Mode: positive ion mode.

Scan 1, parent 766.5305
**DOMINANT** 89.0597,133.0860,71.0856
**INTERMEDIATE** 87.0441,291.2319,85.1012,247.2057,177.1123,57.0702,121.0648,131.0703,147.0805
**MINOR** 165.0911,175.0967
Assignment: [M+NH4]+ of C39H72O13; a weak lead is CCCCCCCCCc1ccc(OCCOCCOCCOCCOCCOCCOCCOCCOCCOCCOCCOCCO)cc1 or something close to it. Confidence 0.52. RT = 419 s.
Possible structures for C39H72O13 [M+NH4]+ (probability): CCCCCCCCCc1ccc(OCCOCCOCCOCCOCCOCCOCCOCCOCCOCCOCCOCCO)cc1: 33%; CCCCCCC(C)(C)c1ccc(OCCOCCOCCOCCOCCOCCOCCOCCOCCOCCOCCOCCO)cc1: 4%; none of these: 63%
Peak assignments: 57.0702 C4H9+; 71.0856 C5H11+; 85.1012 C6H13+; 87.0441 C4H7O2+; 89.0597 C4H9O2+; 121.0648 C8H9O+; 131.0703 C6H11O3+; 133.0860 C6H13O3+; 147.0805 C10H11O+; 165.0911 C10H13O2+; 175.0967 C8H15O4+; 177.1123 C8H17O4+; 247.2057 C17H27O+; 291.2319 C19H31O2+

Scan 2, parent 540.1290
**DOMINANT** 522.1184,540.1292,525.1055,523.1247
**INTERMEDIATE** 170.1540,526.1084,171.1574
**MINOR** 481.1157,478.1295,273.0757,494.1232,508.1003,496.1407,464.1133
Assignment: [M+H]+ of C30H21NO9; a weak lead is Fredericamycin A, CC=CC=Cc1cc2cc3c(c(O)c2c(=O)[nH]1)C1(CC3)C(O)=c2c(=O)c3c(=O)cc(OC)c(=O)c=3c(=O)c2=C1O or something close to it. Confidence 0.52. RT = 429 s.
Possible structures for C30H21NO9 [M+H]+ (probability): Fredericamycin A, CC=CC=Cc1cc2cc3c(c(O)c2c(=O)[nH]1)C1(CC3)C(O)=c2c(=O)c3c(=O)cc(OC)c(=O)c=3c(=O)c2=C1O: 28%; CC=CC=Cc1cc2cc3c(c(O)c2c(=O)[nH]1)CC1(C3)C(O)=c2c(=O)c3c(=O)cc(OC)c(=O)c=3c(=O)c2=C1O: 6%; none of these: 66%
Peak assignments: 273.0757 C15H13O5+; 478.1295 C29H20NO6+ loss of CH2O3; 494.1232 C29H20NO7+ loss of CH2O2; 522.1184 C30H20NO8+ loss of H2O; 525.1055 C29H19NO9+•; 540.1292 C30H22NO9+ (precursor)

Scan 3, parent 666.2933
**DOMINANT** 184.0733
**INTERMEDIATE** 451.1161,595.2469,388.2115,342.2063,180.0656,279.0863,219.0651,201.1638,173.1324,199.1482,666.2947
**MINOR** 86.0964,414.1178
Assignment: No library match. Tentative formulas, best first: C40H41N3NaO5+, score 0.16. Small ions: 173.1324 C13H17+, 86.0964 C5H12N+. RT = 421 s

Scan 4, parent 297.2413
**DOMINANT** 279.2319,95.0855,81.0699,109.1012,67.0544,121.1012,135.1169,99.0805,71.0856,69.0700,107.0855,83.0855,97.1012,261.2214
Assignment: Tentatively the lipid FA 18:1;O2 (C18H34O4, [M+H-H2O]+). Confidence 0.53. RT = 429 s.
Peak assignments: 67.0544 C5H7+; 69.0700 C5H9+; 71.0856 C5H11+; 81.0699 C6H9+; 83.0855 C6H11+; 95.0855 C7H11+; 97.1012 C7H13+; 99.0805 C6H11O+; 107.0855 C8H11+; 109.1012 C8H13+; 121.1012 C9H13+; 135.1169 C10H15+; 261.2214 C18H29O+ loss of 2 H2O; 279.2319 C18H31O2+ loss of H2O

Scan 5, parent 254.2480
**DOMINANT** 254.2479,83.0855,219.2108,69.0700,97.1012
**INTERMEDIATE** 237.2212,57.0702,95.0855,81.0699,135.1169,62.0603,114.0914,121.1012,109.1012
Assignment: Likely formula C16H31NO ([M+H]+, ion C16H32NO+). Likely class: Fatty Acyls. Confidence 0.75. RT = 432 s.
Peak assignments: 57.0702 C4H9+; 62.0603 C2H8NO+; 69.0700 C5H9+; 81.0699 C6H9+; 83.0855 C6H11+; 95.0855 C7H11+; 97.1012 C7H13+; 109.1012 C8H13+; 114.0914 C6H12NO+; 121.1012 C9H13+; 135.1169 C10H15+; 219.2108 C16H27+ loss of H2O + NH3; 237.2212 C16H29O+ loss of NH3; 254.2479 C16H32NO+ (precursor)

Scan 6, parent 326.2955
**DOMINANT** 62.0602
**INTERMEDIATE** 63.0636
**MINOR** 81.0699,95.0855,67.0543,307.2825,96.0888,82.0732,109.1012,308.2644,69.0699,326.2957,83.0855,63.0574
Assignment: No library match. Formula: undetermined. Small ions: 95.0855 C7H11+, 81.0699 C6H9+, 67.0543 C5H7+, 62.0602 C2H8NO+. RT = 429 s

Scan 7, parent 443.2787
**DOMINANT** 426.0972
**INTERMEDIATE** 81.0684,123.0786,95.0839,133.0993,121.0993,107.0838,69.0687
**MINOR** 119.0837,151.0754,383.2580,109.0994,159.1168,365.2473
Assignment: Ion formula C27H39O5+; adduct and structure open. A better scan would help confirm this. Much of the strong signal is not assigned to this ion. RT = 420 s

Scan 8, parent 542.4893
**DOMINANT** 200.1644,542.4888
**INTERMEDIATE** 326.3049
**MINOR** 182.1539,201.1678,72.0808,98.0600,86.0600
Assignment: Best ion formula, uncertain: C31H64N3O4+. Confidence 0.58. RT = 417 s.
Peak assignments: 182.1539 C11H20NO+; 200.1644 C11H22NO2+; 326.3049 C20H40NO2+; 542.4888 C31H64N3O4+ (precursor)

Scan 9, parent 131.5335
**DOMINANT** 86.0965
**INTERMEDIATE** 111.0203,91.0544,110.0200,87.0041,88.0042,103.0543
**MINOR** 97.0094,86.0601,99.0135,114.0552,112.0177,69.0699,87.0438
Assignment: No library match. Formula: undetermined. RT = 432 s

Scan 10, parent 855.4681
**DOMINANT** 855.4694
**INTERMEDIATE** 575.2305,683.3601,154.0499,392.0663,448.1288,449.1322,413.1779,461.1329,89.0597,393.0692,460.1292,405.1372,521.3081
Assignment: Best ion formula, uncertain: C42H72NaO16+. A better scan would help confirm this. Confidence 0.73. RT = 425 s.
Peak assignments: 89.0597 C4H9O2+; 405.1372 C15H26NaO11+; 413.1779 C18H30NaO9+; 521.3081 C27H46NaO8+; 575.2305 C24H40NaO14+; 683.3601 C33H56NaO13+; 855.4694 C42H72NaO16+ (precursor)

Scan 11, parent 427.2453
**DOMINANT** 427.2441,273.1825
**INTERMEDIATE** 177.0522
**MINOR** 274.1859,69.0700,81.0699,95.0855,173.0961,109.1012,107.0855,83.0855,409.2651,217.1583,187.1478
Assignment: Likely formula C24H36O5 ([M+Na]+, ion C24H36NaO5+). Confidence 0.89. RT = 412 s.
Peak assignments: 69.0700 C5H9+; 177.0522 C8H10NaO3+; 273.1825 C16H26NaO2+; 427.2441 C24H36NaO5+ (precursor)

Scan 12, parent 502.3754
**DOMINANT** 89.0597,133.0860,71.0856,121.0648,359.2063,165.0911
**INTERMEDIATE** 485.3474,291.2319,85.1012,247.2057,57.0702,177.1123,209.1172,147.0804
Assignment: [M+NH4]+ of C27H48O7; a weak lead is CCCCCCCCCc1ccc(OCCOCCOCCOCCOCCOCCO)cc1 or something close to it. Likely class: Benzene and substituted derivatives. Confidence 0.51. RT = 424 s.
Possible structures for C27H48O7 [M+NH4]+ (probability): CCCCCCC(C)(C)c1ccc(OCCOCCOCCOCCOCCOCCO)cc1: 21%; CCCCCCCCCc1ccc(OCCOCCOCCOCCOCCOCCO)cc1: 14%; none of these: 65%
Peak assignments: 57.0702 C4H9+; 71.0856 C5H11+; 85.1012 C6H13+; 121.0648 C8H9O+; 147.0804 C10H11O+; 165.0911 C10H13O2+; 209.1172 C12H17O3+; 247.2057 C17H27O+; 359.2063 C18H31O7+; 485.3474 C27H49O7+ loss of NH3

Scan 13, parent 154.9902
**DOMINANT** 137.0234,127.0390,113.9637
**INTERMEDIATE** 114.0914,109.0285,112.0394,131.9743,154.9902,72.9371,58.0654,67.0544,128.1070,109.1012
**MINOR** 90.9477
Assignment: Probably not a sample metabolite as such: iron adduct ion, FeC4H7N2O+. A better scan would help confirm this. Confidence 0.91. RT = 420 s

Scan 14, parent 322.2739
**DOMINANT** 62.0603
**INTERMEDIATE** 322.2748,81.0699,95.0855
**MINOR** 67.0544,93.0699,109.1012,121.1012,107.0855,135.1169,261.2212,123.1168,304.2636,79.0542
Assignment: Tentatively the lipid NAE 18:3 (C20H35NO2, [M+H]+). Confidence 0.98. RT = 412 s.
Peak assignments: 62.0603 C2H8NO+; 67.0544 C5H7+; 81.0699 C6H9+; 93.0699 C7H9+; 95.0855 C7H11+; 107.0855 C8H11+; 109.1012 C8H13+; 121.1012 C9H13+; 135.1169 C10H15+; 322.2748 C20H36NO2+ (precursor)

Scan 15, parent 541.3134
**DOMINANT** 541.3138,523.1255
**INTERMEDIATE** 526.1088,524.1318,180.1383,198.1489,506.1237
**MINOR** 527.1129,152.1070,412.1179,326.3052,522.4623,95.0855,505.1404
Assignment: Ion formula C30H46NaO7+; adduct and structure open. A better scan would help confirm this. RT = 409 s

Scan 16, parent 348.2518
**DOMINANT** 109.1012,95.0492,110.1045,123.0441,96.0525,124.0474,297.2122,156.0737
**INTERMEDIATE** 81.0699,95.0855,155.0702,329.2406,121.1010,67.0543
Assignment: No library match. Formula: undetermined. Small ions: 155.0702 C8H11O3+, 123.0441 C7H7O2+, 121.1010 C9H13+, 109.1012 C8H13+, 95.0855 C7H11+, 95.0492 C6H7O+, 81.0699 C6H9+, 67.0543 C5H7+. RT = 430 s

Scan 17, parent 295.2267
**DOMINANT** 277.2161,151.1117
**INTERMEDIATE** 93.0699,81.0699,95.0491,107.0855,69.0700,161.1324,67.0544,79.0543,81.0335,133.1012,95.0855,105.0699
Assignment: Tentatively the lipid FA 18:3;O (C18H30O3, [M+H]+). Confidence 0.56. RT = 409 s.
Peak assignments: 67.0544 C5H7+; 69.0700 C5H9+; 79.0543 C6H7+; 81.0335 C5H5O+; 81.0699 C6H9+; 93.0699 C7H9+; 95.0491 C6H7O+; 95.0855 C7H11+; 105.0699 C8H9+; 107.0855 C8H11+; 133.1012 C10H13+; 151.1117 C10H15O+; 161.1324 C12H17+; 277.2161 C18H29O2+ loss of H2O

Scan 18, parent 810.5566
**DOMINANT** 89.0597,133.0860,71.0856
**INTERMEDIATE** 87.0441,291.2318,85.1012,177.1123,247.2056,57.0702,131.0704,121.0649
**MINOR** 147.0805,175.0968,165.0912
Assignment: [M+NH4]+ of C41H76O14; a weak lead is CCCCCCCCCc1ccc(OCCOCCOCCOCCOCCOCCOCCOCCOCCOCCOCCOCCOCCO)cc1 or something close to it. Confidence 0.52. RT = 419 s.
Possible structures for C41H76O14 [M+NH4]+ (probability): CCCCCCCCCc1ccc(OCCOCCOCCOCCOCCOCCOCCOCCOCCOCCOCCOCCOCCO)cc1: 23%; CCCCCCC(C)(C)c1ccc(OCCOCCOCCOCCOCCOCCOCCOCCOCCOCCOCCOCCOCCO)cc1: 5%; CCC(C)CCC(CC)c1ccc(OCCOCCOCCOCCOCCOCCOCCOCCOCCOCCOCCOCCOCCO)cc1: 5%; CCCCCC(C)(CC)c1ccc(OCCOCCOCCOCCOCCOCCOCCOCCOCCOCCOCCOCCOCCO)cc1: 3%; none of these: 64%
Peak assignments: 57.0702 C4H9+; 71.0856 C5H11+; 85.1012 C6H13+; 87.0441 C4H7O2+; 89.0597 C4H9O2+; 121.0649 C8H9O+; 131.0704 C6H11O3+; 133.0860 C6H13O3+; 147.0805 C10H11O+; 165.0912 C10H13O2+; 175.0968 C8H15O4+; 177.1123 C8H17O4+; 247.2056 C17H27O+; 291.2318 C19H31O2+

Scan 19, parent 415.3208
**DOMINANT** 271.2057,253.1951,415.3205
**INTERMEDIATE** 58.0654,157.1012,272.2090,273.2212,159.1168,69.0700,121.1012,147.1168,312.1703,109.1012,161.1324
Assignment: [M+H]+ of C27H42O3; best candidate, uncertain: diosgenin, CC1CCC2(OC1)OC1CC3C4CC=C5CC(O)CCC5(C)C4CCC3(C)C1C2C. Confidence 0.52. RT = 409 s.
Possible structures for C27H42O3 [M+H]+ (probability): diosgenin, CC1CCC2(OC1)OC1CC3C4CC=C5CC(O)CCC5(C)C4CCC3(C)C1C2C: 52%; CC1CCC2(OC1)OC1CC3C4CC(O)C5CC=CCC5(C)C4CCC3(C)C1C2C: 5%; Pseudodiosgenin, CC1=C(CCC(C)CO)OC2CC3C4CC=C5CC(O)CCC5(C)C4CCC3(C)C12: 4%; none of these: 39%
Peak assignments: 69.0700 C5H9+; 109.1012 C8H13+; 121.1012 C9H13+; 147.1168 C11H15+; 157.1012 C12H13+; 159.1168 C12H15+; 161.1324 C12H17+; 253.1951 C19H25+; 271.2057 C19H27O+; 273.2212 C19H29O+; 415.3205 C27H43O3+ (precursor)

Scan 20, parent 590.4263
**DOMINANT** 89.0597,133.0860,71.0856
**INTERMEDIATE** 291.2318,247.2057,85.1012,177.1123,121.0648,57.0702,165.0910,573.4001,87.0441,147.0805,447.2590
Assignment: [M+NH4]+ of C31H56O9; a weak lead is CCCCCCCCCc1ccc(OCCOCCOCCOCCOCCOCCOCCOCCO)cc1 or something close to it. Confidence 0.52. RT = 424 s.
Possible structures for C31H56O9 [M+NH4]+ (probability): CCCCCCCCCc1ccc(OCCOCCOCCOCCOCCOCCOCCOCCO)cc1: 30%; CCCCCCC(C)(C)c1ccc(OCCOCCOCCOCCOCCOCCOCCOCCO)cc1: 20%; none of these: 50%
Peak assignments: 57.0702 C4H9+; 71.0856 C5H11+; 85.1012 C6H13+; 87.0441 C4H7O2+; 121.0648 C8H9O+; 147.0805 C10H11O+; 165.0910 C10H13O2+; 247.2057 C17H27O+; 291.2318 C19H31O2+; 447.2590 C22H39O9+; 573.4001 C31H57O9+ loss of NH3

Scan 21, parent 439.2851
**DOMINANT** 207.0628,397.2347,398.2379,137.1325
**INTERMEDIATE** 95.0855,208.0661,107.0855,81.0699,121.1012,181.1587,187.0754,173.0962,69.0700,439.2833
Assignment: Best ion formula, uncertain: C28H39O4+. A better scan would help confirm this. RT = 414 s

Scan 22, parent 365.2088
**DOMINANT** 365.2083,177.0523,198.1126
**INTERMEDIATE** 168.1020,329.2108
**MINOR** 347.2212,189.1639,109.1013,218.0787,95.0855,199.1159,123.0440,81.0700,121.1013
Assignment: Likely formula C22H30O3 ([M+Na]+, ion C22H30NaO3+). RT = 425 s

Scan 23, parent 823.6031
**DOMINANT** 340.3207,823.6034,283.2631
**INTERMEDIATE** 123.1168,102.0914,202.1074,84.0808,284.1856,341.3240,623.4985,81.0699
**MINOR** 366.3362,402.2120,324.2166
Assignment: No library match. Formula: undetermined. Small ions: 123.1168 C9H15+, 102.0914 C5H12NO+, 84.0808 C5H10N+, 81.0699 C6H9+. RT = 419 s

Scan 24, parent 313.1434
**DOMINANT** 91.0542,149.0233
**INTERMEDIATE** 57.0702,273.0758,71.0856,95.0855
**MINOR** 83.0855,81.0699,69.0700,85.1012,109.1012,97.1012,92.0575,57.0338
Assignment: [M+H]+ of C19H20O4; probably Benzyl butyl phthalate, CCCCOC(=O)c1ccccc1C(=O)OCc1ccccc1 or a near isomer. Confidence 0.90. RT = 413 s.
Possible structures for C19H20O4 [M+H]+ (probability): Benzyl butyl phthalate, CCCCOC(=O)c1ccccc1C(=O)OCc1ccccc1: 90%; none of these: 10%
Peak assignments: 57.0702 C4H9+; 69.0700 C5H9+; 71.0856 C5H11+; 81.0699 C6H9+; 83.0855 C6H11+; 85.1012 C6H13+; 91.0542 C7H7+; 95.0855 C7H11+; 97.1012 C7H13+; 109.1012 C8H13+; 149.0233 C8H5O3+

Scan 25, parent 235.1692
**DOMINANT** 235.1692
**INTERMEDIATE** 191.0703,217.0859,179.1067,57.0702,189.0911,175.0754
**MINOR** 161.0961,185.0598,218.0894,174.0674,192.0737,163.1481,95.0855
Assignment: Likely formula C15H22O2 ([M+H]+, ion C15H23O2+). RT = 409 s

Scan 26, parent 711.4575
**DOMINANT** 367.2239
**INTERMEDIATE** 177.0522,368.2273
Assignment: Best ion formula, uncertain: C44H64NaO6+. Confidence 0.72. RT = 427 s.
Peak assignments: 177.0522 C8H10NaO3+; 367.2239 C22H32NaO3+

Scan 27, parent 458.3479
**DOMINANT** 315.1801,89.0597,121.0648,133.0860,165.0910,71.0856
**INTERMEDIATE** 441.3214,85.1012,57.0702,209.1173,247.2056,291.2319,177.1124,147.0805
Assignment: [M+NH4]+ of C25H44O6; a weak lead is CCCCCCCCCc1ccc(OCCOCCOCCOCCOCCO)cc1 or something close to it. Confidence 0.51. RT = 425 s.
Possible structures for C25H44O6 [M+NH4]+ (probability): CCCCCCC(C)(C)c1ccc(OCCOCCOCCOCCOCCO)cc1: 28%; CCCCCCCCCc1ccc(OCCOCCOCCOCCOCCO)cc1: 14%; none of these: 58%
Peak assignments: 57.0702 C4H9+; 71.0856 C5H11+; 85.1012 C6H13+; 121.0648 C8H9O+; 147.0805 C10H11O+; 165.0910 C10H13O2+; 209.1173 C12H17O3+; 247.2056 C17H27O+; 315.1801 C16H27O6+; 441.3214 C25H45O6+ loss of NH3

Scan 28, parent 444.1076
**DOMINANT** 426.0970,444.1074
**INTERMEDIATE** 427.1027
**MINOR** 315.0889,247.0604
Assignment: Likely formula C25H17NO7 ([M+H]+, ion C25H18NO7+). Confidence 0.74. RT = 415 s.
Possible structures for C25H17NO7 [M+H]+ (probability): COc1ccc2c3c(n(-c4ccc(O)c(C(=O)O)c4)c(=O)c2c1OC)-c1ccccc1C3=O: 35%; none of these: 65%
Peak assignments: 426.0970 C25H16NO6+ loss of H2O; 444.1074 C25H18NO7+ (precursor)

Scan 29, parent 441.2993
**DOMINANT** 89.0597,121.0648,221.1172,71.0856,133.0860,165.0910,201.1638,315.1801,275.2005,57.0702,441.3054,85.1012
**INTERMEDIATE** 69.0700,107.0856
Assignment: Ion formula C28H41O4+; adduct and structure open. A better scan would help confirm this. Confidence 0.97. RT = 427 s.
Peak assignments: 57.0702 C4H9+; 69.0700 C5H9+; 71.0856 C5H11+; 85.1012 C6H13+; 107.0856 C8H11+; 121.0648 C8H9O+; 165.0910 C10H13O2+; 201.1638 C15H21+; 221.1172 C13H17O3+; 275.2005 C18H27O2+

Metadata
Sample origin: Alternaria
MS platform: Q Exactive
Method: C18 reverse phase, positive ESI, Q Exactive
Extract: ethyl acetate
Material: fungal culture extract
Time: 3 weeks
Study: Chemical and Genetic Fungal Diversity
